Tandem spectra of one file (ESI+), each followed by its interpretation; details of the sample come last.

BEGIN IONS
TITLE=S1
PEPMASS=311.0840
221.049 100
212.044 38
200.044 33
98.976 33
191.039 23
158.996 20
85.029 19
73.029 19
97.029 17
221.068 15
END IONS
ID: Probably not a sample metabolite as such: calcium adduct ion, CaC10H23O6S+. Eluted at 0.3 min.

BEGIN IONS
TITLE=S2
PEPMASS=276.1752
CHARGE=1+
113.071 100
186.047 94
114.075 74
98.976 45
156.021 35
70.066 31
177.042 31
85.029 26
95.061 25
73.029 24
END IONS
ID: Reads as inorganic or metal-containing ion. A better scan would help confirm this. Eluted at 0.3 min.

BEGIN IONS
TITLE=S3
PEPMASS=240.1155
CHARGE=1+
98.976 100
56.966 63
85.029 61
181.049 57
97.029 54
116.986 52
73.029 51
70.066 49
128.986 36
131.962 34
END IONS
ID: Probably not a sample metabolite as such: calcium adduct ion, CaC10H20N2O2+. Eluted at 0.3 min.

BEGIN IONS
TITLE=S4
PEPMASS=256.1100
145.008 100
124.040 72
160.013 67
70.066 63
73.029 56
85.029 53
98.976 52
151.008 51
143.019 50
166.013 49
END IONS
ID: Reads as inorganic or metal-containing ion. A better scan would help confirm this. Eluted at 0.3 min.

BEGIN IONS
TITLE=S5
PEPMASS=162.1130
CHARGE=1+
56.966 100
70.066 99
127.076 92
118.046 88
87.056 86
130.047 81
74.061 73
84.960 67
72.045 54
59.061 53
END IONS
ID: Best ion formula, uncertain: C7H16NO3+. Eluted at 0.7 min.

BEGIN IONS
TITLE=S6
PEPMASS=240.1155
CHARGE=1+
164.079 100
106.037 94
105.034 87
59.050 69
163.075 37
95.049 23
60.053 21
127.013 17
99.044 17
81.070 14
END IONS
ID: By mass alone: 81.070 C6H9+, 59.050 C3H7O+. Eluted at 1.2 min.

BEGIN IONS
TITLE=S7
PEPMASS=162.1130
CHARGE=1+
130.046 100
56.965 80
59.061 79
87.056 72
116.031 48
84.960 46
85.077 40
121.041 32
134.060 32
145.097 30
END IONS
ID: Best ion formula, uncertain: C7H16NO3+. Some main peaks are unassigned, so the spectrum may be mixed. Eluted at 1.3 min.

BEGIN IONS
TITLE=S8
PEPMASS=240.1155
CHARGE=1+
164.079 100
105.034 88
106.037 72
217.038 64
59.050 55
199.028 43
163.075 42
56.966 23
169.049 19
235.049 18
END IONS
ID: By mass alone: 59.050 C3H7O+. Eluted at 1.7 min.

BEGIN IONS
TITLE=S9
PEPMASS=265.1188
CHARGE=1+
130.050 100 C5H8NO3+ (piece *C(CCC(N)=O)C(=O)O)
84.045 45 C4H6NO+
91.055 39 C7H7+ benzyl/tropylium
99.044 21 C5H7O2+
247.132 17
93.070 17 C7H9+ (piece *Cc1ccccc1)
205.122 16
81.071 14 C6H9+
147.078 12
136.076 12 C8H10NO+ (piece *NC(=O)Cc1ccccc1)
END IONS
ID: Likely Phenylacetylglutamine, NC(=O)CCC(NC(=O)Cc1ccccc1)C(=O)O (C13H16N2O4, [M+H]+). Class: Carboxylic acids and derivatives. Eluted at 2.2 min.
Chance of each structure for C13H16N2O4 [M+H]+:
- Phenylacetylglutamine, NC(=O)CCC(NC(=O)Cc1ccccc1)C(=O)O 79%
- NC(=O)CCC(NC(=O)C=CC1C=CC=C1)C(=O)O (in silico) 3%
- other 18%

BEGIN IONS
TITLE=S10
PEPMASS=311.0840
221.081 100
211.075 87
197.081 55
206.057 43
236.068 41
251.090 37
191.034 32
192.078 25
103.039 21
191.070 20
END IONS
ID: Probably not a sample metabolite as such: calcium adduct ion, CaC16H17NO3+. A better scan would help confirm this. Eluted at 2.2 min.

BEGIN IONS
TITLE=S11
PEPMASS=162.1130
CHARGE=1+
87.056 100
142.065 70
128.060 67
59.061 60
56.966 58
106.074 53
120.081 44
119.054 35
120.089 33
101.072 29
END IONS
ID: The ion is C7H16NO3+. A better scan would help confirm this. Some main peaks are unassigned, so the spectrum may be mixed. Eluted at 2.6 min.

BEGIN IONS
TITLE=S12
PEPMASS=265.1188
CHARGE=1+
193.086 100 C11H13O3+
111.044 79 C6H7O2+
175.076 63 C11H11O2+
147.081 62 C10H11O+
105.070 51 C8H9+
159.081 50 C11H11O+
159.117 43 C12H15+
119.086 43 C9H11+
95.050 41 C6H7O+
131.086 37 C10H11+
END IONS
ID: Likely Phenylacetylglutamine, NC(=O)CCC(NC(=O)Cc1ccccc1)C(=O)O (C13H16N2O4, [M+H]+). Class: Carboxylic acids and derivatives. A better scan would help confirm this. Eluted at 2.8 min.
Chance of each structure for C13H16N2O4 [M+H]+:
- Phenylacetylglutamine, NC(=O)CCC(NC(=O)Cc1ccccc1)C(=O)O 72%
- other 28%

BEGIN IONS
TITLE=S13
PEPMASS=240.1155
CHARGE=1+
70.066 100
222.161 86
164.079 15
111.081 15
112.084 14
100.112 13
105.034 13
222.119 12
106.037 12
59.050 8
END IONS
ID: By mass alone: 100.112 C6H14N+, 70.066 C4H8N+, 59.050 C3H7O+. Possible markers: 70.066 (proline immonium). Eluted at 2.8 min.

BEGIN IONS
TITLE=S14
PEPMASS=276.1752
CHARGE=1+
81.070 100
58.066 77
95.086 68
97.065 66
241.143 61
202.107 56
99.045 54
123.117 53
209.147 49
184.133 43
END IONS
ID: Ranked ion formulas (unconfirmed): C20H22N+ (38% of fragment height). If right, neutral C20H21N, [M+H]+. Assuming C20H22N+: main product ions: 123.117 C9H15+, 95.086 C7H11+, 81.070 C6H9+, 58.066 C3H8N+. Eluted at 2.9 min.

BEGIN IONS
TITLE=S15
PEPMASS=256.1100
100.113 100 C6H14N+
95.050 76 C6H7O+
210.161 75
238.153 67
99.045 61 C5H7O2+
70.099 46
109.065 46 C7H9O+
95.086 42 C7H11+
55.055 38 C4H7+
86.061 38 C4H8NO+
END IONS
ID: [M+H]+ of C13H18ClNO2; a weak lead is hydroxybupropion, CC(NC(C)(C)CO)C(=O)c1cccc(Cl)c1 or something close to it. A better scan would help confirm this. Eluted at 3.0 min.
Chance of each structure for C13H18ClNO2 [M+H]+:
- Radafaxine, CC1NC(C)(C)COC1(O)c1cccc(Cl)c1 7%
- hydroxybupropion, CC(NC(C)(C)CO)C(=O)c1cccc(Cl)c1 5%
- other 88%

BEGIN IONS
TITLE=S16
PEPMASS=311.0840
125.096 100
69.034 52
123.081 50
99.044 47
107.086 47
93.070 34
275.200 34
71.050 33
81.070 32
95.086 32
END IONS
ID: Ranked ion formulas (unconfirmed): C19H16ClO2+ (86% of fragment height); C18H16O3P+ (86% of fragment height). By mass alone: 107.086 C8H11+, 95.086 C7H11+, 93.070 C7H9+, 81.070 C6H9+, 71.050 C4H7O+, 69.034 C4H5O+. Eluted at 3.2 min.

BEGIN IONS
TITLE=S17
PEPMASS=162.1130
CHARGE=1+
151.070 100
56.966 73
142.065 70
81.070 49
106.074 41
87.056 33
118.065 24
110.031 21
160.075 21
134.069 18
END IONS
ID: Best ion formula, uncertain: C7H16NO3+. Some main peaks are unassigned, so the spectrum may be mixed. Eluted at 3.2 min.

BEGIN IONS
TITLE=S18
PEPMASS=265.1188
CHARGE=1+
99.045 100 C5H7O2+
247.133 90
93.070 61 C7H9+ (piece *Cc1ccccc1)
205.122 59
205.086 58 C12H13O3+
173.060 58 C11H9O2+
109.065 55 C7H9O+
119.086 52 C9H11+
145.065 52 C10H9O+
95.050 51 C6H7O+
END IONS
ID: Likely Phenylacetylglutamine, NC(=O)CCC(NC(=O)Cc1ccccc1)C(=O)O (C13H16N2O4, [M+H]+). Class: Carboxylic acids and derivatives. A better scan would help confirm this. Eluted at 3.3 min.
Chance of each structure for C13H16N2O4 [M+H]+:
- Phenylacetylglutamine, NC(=O)CCC(NC(=O)Cc1ccccc1)C(=O)O 73%
- (2-phenylacetyl) (2S)-2,5-diamino-5-oxopentanoate, NC(=O)CCC(N)C(=O)OC(=O)Cc1ccccc1 4%
- other 23%

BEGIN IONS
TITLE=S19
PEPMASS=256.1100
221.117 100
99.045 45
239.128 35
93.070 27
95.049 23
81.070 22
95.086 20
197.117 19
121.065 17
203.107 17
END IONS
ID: By mass alone: 95.086 C7H11+, 93.070 C7H9+, 81.070 C6H9+. Eluted at 3.6 min.

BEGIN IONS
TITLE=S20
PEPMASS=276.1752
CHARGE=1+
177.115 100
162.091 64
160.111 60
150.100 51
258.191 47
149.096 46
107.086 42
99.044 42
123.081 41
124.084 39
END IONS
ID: Best ion formula, uncertain: C20H22N+. The call may need more than this one scan. Eluted at 3.8 min.

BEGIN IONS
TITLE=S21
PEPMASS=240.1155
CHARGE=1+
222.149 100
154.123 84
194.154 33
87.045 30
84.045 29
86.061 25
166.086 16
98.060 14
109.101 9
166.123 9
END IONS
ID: By mass alone: 109.101 C8H13+, 86.061 C4H8NO+, 84.045 C4H6NO+. Possible markers: 84.045 (glutamate or glutamine fragment). Eluted at 3.8 min.

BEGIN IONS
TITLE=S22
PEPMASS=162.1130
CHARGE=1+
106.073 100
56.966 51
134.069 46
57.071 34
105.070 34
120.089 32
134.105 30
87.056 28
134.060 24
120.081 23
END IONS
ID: Best ion formula, uncertain: C7H16NO3+. Some main peaks are unassigned, so the spectrum may be mixed. Eluted at 3.9 min.

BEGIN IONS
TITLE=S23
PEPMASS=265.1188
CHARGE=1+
173.060 100 C11H9O2+
145.065 93 C10H9O+
205.086 81 C12H13O3+
217.086 58
117.070 45 C9H9+
190.062 40 C11H10O3+•
115.054 23 C9H7+
156.057 21 C11H8O+•
99.044 19 C5H7O2+
247.132 19
END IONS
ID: Best ion formula, uncertain: C13H17N2O4+. Eluted at 4.0 min.

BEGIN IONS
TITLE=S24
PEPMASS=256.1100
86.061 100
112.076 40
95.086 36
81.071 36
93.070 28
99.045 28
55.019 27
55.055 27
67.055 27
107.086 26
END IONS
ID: Ranked ion formulas (unconfirmed): C13H19ClNO2+ (87% of fragment height). By mass alone: 107.086 C8H11+, 95.086 C7H11+, 93.070 C7H9+, 86.061 C4H8NO+, 81.071 C6H9+, 67.055 C5H7+, 55.055 C4H7+, 55.019 C3H3O+. Eluted at 4.1 min.

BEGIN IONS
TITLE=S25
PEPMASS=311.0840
125.096 100 C8H13O+
107.086 62 C8H11+
123.081 53 C8H11O+
275.200 47
69.034 47 C4H5O+
167.070 46 C9H11O3+
293.211 46
81.070 45 C6H9+
93.070 44 C7H9+
83.050 43 C5H7O+
END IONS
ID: [M+H]+ of C12H14N4O4S; a weak lead is Sulfadimethoxine, COc1cc(NS(=O)(=O)c2ccc(N)cc2)nc(OC)n1 or something close to it. A better scan would help confirm this. Eluted at 4.3 min.
Chance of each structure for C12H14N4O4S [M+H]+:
- Sulfadimethoxine, COc1cc(NS(=O)(=O)c2ccc(N)cc2)nc(OC)n1 23%
- Sulfadoxine, COc1ncnc(NS(=O)(=O)c2ccc(N)cc2)c1OC 5%
- sulphamoprine, COc1cc(OC)nc(NS(=O)(=O)c2ccc(N)cc2)n1 4%
- other 68%

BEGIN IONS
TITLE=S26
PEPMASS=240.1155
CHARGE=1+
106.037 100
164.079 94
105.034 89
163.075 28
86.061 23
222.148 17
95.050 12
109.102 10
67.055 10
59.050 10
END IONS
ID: By mass alone: 109.102 C8H13+, 86.061 C4H8NO+, 67.055 C5H7+, 59.050 C3H7O+. Eluted at 4.3 min.

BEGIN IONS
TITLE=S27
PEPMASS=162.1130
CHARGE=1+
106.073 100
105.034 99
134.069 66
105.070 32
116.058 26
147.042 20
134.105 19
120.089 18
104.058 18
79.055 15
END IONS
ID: The ion is C7H16NO3+. A better scan would help confirm this. Some main peaks are unassigned, so the spectrum may be mixed. Eluted at 4.4 min.

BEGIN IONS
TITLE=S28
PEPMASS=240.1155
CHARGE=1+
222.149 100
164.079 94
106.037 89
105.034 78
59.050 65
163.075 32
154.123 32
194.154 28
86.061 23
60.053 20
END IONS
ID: By mass alone: 86.061 C4H8NO+, 59.050 C3H7O+. Eluted at 4.7 min.

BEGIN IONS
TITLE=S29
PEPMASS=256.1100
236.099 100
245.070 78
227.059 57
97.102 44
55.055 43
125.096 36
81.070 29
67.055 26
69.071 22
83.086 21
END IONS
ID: Best ion formula, uncertain: C13H19ClNO2+. A better scan would help confirm this. Eluted at 4.8 min.

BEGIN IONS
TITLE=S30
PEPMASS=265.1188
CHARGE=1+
81.070 100 C6H9+
95.050 90 C6H7O+
93.070 89 C7H9+ (piece *Cc1ccccc1)
99.045 80 C5H7O2+
95.086 79 C7H11+
247.133 77
119.086 63 C9H11+
105.070 62 C8H9+
109.065 57 C7H9O+
67.055 55 C5H7+
END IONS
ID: Likely Phenylacetylglutamine, NC(=O)CCC(NC(=O)Cc1ccccc1)C(=O)O (C13H16N2O4, [M+H]+). Class: Carboxylic acids and derivatives. A better scan would help confirm this. Eluted at 5.0 min.
Chance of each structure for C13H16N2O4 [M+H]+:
- Phenylacetylglutamine, NC(=O)CCC(NC(=O)Cc1ccccc1)C(=O)O 73%
- other 27%

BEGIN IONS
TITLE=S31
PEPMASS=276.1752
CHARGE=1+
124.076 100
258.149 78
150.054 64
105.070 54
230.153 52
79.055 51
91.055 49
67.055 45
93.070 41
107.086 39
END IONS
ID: Best ion formula, uncertain: C20H22N+. A better scan would help confirm this. Eluted at 5.0 min.

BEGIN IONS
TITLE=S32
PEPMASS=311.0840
293.211 100
81.070 86 C6H9+
275.200 85
95.086 79 C7H11+
107.086 79 C8H11+
93.070 75 C7H9+
123.081 75 C8H11O+
125.096 71 C8H13O+
67.055 61 C5H7+
127.112 52
END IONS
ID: Best ion formula, uncertain: C12H15N4O4S+. A better scan would help confirm this. Eluted at 5.1 min.

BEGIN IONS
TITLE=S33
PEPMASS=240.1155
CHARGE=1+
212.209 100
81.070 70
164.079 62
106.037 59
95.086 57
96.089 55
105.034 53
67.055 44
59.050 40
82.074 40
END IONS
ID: Best ion formula, uncertain: C13H19ClNO+. A better scan would help confirm this. Eluted at 5.4 min.

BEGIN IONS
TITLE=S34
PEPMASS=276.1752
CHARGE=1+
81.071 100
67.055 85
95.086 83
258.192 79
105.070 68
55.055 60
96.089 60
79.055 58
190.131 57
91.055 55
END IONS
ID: Best ion formula, uncertain: C20H22N+. A better scan would help confirm this. Eluted at 5.4 min.

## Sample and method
Source given for the study: chemicals
MS platform: Q Exactive Plus
Preparation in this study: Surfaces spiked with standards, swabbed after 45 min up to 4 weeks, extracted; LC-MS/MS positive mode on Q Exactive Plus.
Run details: time: 45 min; setting: Metal surface; dose: 50 uM; material: phenylacetyl L-glutamine
Data set: Swabbing Project Massive Documents data
